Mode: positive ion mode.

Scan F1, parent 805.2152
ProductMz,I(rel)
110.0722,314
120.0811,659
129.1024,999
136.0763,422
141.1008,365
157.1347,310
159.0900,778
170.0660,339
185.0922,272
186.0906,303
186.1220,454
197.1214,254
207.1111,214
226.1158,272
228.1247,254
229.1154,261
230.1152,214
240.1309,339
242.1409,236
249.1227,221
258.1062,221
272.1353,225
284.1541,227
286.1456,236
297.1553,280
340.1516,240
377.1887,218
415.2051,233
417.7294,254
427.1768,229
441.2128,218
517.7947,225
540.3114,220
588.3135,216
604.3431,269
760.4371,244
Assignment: By mass alone: 136.0763 C8H10NO+, 120.0811 C8H10N+. RT = 427 s

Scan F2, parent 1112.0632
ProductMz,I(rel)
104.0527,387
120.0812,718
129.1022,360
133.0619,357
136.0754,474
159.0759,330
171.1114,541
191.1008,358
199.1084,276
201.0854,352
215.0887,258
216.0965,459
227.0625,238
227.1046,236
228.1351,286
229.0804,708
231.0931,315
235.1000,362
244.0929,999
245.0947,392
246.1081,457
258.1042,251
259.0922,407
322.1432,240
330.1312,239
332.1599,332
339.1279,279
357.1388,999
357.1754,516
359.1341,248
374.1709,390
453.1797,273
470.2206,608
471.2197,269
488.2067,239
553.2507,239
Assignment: By mass alone: 120.0812 C8H10N+. RT = 425 s

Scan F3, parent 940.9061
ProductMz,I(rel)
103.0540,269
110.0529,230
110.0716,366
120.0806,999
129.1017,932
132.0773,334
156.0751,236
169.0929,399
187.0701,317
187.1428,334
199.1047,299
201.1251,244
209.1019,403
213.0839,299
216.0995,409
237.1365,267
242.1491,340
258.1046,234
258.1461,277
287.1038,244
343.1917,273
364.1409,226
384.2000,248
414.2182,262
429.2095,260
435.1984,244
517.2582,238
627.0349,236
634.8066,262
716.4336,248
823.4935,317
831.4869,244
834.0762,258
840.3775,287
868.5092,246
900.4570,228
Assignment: By mass alone: 120.0806 C8H10N+, 103.0540 C8H7+. RT = 416 s

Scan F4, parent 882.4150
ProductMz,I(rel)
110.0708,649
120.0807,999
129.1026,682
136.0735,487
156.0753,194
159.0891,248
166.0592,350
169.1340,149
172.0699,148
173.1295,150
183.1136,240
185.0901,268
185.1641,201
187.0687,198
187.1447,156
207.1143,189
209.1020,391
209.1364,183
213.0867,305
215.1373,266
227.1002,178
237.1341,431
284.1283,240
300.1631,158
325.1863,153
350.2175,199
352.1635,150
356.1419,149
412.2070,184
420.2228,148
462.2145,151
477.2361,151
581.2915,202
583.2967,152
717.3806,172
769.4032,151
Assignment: By mass alone: 169.1340 C9H17N2O+, 120.0807 C8H10N+. RT = 417 s

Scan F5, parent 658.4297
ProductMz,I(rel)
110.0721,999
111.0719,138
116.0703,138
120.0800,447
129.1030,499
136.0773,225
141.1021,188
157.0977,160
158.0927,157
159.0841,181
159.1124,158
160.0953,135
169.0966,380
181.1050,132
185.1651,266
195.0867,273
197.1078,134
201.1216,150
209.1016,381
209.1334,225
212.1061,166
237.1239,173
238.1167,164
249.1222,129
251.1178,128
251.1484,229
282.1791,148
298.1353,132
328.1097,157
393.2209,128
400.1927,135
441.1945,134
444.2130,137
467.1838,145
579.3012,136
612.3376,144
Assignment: By mass alone: 120.0800 C8H10N+, 116.0703 C5H10NO2+. RT = 413 s

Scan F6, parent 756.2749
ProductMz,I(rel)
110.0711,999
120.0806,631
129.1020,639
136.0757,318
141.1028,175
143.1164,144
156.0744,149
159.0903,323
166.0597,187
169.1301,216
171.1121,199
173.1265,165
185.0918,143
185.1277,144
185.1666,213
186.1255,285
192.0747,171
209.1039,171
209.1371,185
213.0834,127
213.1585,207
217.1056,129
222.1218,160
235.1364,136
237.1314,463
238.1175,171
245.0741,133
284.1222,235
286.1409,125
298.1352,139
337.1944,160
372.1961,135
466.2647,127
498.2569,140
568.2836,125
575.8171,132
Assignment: By mass alone: 141.1028 C7H13N2O+, 120.0806 C8H10N+. Tentative formulas, best first: C28H46N5O19+ 0.10. RT = 419 s

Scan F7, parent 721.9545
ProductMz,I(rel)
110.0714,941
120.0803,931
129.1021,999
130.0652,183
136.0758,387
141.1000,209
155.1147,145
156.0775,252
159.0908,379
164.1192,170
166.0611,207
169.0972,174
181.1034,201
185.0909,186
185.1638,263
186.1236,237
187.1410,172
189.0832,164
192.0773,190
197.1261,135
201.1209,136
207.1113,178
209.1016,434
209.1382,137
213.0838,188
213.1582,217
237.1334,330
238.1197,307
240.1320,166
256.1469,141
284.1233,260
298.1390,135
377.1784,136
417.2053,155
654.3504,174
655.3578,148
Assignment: By mass alone: 130.0652 C9H8N+, 120.0803 C8H10N+. RT = 414 s

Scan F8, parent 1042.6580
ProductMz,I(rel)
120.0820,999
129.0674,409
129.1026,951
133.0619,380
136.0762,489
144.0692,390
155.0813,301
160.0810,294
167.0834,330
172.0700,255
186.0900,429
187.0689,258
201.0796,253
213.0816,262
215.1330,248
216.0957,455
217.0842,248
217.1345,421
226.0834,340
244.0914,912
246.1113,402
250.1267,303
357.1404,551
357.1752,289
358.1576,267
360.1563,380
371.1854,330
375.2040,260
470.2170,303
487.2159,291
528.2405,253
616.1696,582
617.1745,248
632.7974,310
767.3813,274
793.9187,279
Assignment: By mass alone: 172.0700 C6H10N3O3+, 136.0762 C8H10NO+. RT = 434 s

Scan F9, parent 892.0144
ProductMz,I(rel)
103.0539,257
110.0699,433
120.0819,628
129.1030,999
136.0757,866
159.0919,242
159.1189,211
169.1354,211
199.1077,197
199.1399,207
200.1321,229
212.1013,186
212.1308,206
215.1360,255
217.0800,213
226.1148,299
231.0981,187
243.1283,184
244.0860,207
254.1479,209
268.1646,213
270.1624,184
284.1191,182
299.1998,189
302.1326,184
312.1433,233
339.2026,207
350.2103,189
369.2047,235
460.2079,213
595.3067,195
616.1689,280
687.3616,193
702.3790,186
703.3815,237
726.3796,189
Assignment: By mass alone: 103.0539 C8H7+. RT = 452 s

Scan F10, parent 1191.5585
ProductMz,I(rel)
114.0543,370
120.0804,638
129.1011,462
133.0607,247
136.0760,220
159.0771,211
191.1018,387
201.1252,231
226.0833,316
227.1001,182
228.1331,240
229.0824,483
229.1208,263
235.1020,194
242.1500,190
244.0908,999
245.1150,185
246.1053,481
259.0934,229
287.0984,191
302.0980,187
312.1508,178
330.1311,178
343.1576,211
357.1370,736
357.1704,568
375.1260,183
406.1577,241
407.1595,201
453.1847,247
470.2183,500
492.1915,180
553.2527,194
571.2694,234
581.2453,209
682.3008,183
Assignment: By mass alone: 136.0760 C8H10NO+, 120.0804 C8H10N+, 114.0543 C5H8NO2+. RT = 427 s

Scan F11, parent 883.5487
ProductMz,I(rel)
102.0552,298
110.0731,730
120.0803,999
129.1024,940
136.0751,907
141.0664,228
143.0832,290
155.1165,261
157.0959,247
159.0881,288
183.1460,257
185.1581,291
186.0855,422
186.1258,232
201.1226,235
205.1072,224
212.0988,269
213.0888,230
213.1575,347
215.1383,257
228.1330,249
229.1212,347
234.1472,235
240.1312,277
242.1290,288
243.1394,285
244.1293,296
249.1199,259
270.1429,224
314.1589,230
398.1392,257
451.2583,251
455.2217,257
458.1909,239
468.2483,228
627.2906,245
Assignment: By mass alone: 120.0803 C8H10N+, 102.0552 C4H8NO2+. RT = 446 s

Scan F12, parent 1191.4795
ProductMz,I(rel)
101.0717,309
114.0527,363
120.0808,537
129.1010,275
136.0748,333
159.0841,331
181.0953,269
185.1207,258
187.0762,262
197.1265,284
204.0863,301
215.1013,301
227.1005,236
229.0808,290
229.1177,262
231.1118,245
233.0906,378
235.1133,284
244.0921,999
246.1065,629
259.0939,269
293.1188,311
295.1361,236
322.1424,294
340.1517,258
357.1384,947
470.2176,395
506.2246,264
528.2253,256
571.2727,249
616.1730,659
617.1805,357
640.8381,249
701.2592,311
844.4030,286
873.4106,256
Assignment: By mass alone: 120.0808 C8H10N+, 101.0717 C4H9N2O+. RT = 435 s

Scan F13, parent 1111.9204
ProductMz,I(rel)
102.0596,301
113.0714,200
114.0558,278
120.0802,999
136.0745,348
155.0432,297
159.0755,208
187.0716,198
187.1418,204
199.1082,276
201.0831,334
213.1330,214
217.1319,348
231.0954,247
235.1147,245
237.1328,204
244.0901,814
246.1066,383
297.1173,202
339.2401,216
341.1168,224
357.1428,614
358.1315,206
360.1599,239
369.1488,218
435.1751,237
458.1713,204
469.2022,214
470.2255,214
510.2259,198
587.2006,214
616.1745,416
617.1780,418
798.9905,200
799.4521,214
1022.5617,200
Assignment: By mass alone: 120.0802 C8H10N+, 114.0558 C5H8NO2+, 113.0714 C5H9N2O+. RT = 437 s

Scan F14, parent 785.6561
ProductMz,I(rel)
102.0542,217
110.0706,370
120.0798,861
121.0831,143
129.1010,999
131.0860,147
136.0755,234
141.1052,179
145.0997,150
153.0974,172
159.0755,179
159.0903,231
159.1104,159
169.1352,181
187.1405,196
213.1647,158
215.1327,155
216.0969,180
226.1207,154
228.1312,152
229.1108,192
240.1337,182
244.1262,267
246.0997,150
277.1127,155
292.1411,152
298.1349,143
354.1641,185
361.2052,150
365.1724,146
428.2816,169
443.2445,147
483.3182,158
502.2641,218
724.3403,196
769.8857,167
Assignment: By mass alone: 131.0860 C10H11+, 102.0542 C4H8NO2+. RT = 413 s

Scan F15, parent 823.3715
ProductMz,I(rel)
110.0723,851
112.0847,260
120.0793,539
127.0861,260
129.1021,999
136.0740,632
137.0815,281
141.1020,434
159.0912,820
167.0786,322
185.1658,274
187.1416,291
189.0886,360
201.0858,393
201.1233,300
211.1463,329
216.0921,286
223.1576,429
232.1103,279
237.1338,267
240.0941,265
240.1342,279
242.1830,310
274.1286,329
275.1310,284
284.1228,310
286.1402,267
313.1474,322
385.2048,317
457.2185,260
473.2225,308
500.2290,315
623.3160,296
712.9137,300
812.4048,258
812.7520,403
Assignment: By mass alone: 159.0912 C10H11N2+. RT = 413 s

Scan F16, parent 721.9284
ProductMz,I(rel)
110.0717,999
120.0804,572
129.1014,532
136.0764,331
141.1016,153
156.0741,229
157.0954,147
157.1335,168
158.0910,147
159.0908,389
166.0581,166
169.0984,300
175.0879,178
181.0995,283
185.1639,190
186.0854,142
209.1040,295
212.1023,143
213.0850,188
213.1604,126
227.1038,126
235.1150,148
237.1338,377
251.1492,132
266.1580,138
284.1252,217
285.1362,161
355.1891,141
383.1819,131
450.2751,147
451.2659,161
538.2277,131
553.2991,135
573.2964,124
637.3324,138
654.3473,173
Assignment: By mass alone: 136.0764 C8H10NO+, 120.0804 C8H10N+. RT = 418 s

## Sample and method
Organism or sample type: Homo sapiens
Acquired on: maXis
Material: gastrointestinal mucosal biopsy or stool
Method: aqueous extract, maXis
Title: Human dataset
Keywords: Human, Gastrointestinal tract
Accession: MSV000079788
